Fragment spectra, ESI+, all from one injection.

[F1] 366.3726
284.2951	999	C18H38NO+ (loss of C6H10)
285.2972	202
286.2997	20
366.3724	179	precursor
Call: Tentatively N-cyclohexyloctadecanamide, CCCCCCCCCCCCCCCCCC(=O)NC1CCCCC1 or a related isomer (C24H47NO, [M+H]+). A better scan would help confirm this. tR 512 s.
Candidates for C24H47NO [M+H]+, with the chance of each: N-cyclohexyloctadecanamide, CCCCCCCCCCCCCCCCCC(=O)NC1CCCCC1: 60% | something else: 40%

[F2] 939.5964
219.1761	20
220.1791	12
255.2328	11	C16H31O2+
305.9804	39
311.1374	11
327.0226	11
415.1736	34
416.1796	18	C21H29NaO7+•
417.1856	13	C30H25O2+
471.2415	24
472.2317	12	C23H36O10+•
527.3119	14	C33H44NaO4+
528.3012	41
564.2191	11
583.3604	12
620.2819	14
622.1799	10
637.3068	16
639.4362	12	C41H60NaO4+
662.4148	14
676.3552	21	C38H53NaO9+•
732.4097	13
750.4299	10	C42H63NaO10+•
937.5808	16
939.5931	999	precursor
Call: [M+Na]+ of C56H84O10; best candidate, uncertain: CC(C)(C)c1cc(CCC(=O)OCC(CO)(COC(=O)CCc2cc(C(C)(C)C)c(O)c(C(C)(C)C)c2)COC(=O)CCc2cc(C(C)(C)C)c(O)c(C(C)(C)C)c2)cc(C(C)(C)C)c1O. This ion alone may not settle the call. tR 514 s.

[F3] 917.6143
149.0621	70
163.1110	40
205.1247	48
219.1746	110	C15H23O+
259.1685	56	C17H23O2+
267.1248	66
415.1749	999	C23H27O7+
416.1784	230
417.1790	38
471.2363	899	C27H35O7+
472.2407	260
527.3000	936	C31H43O7+
528.3044	286
529.3063	102
563.2261	270	C32H35O9+
564.2258	73
581.2400	274	C32H37O10+
582.2401	90
583.3687	82
619.2899	139	C36H43O9+
620.2922	67
637.3035	153
638.3037	50
675.3539	201	C40H51O9+
676.3525	82
693.3593	91
731.4094	169
732.4171	90
Call: [M+H]+ of C56H84O10; best candidate, uncertain: CC(C)(C)c1cc(CCC(=O)OCC(CO)(COC(=O)CCc2cc(C(C)(C)C)c(O)c(C(C)(C)C)c2)COC(=O)CCc2cc(C(C)(C)C)c(O)c(C(C)(C)C)c2)cc(C(C)(C)C)c1O. A better scan would help confirm this. tR 514 s.
Candidates for C56H84O10 [M+H]+, with the chance of each: CC(C)(C)c1cc(CCC(=O)OCC(CO)(COC(=O)CCc2cc(C(C)(C)C)c(O)c(C(C)(C)C)c2)COC(=O)CCc2cc(C(C)(C)C)c(O)c(C(C)(C)C)c2)cc(C(C)(C)C)c1O: 68% | something else: 32%

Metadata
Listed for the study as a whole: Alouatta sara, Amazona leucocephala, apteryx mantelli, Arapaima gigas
MS platform: maXis
Method: positive ESI, C18, maXis qTOF
Material: feces
Order: struthioniformes
Extract: methanol (100%)
Project: BileAcid - AnimalExtracts 88 positive
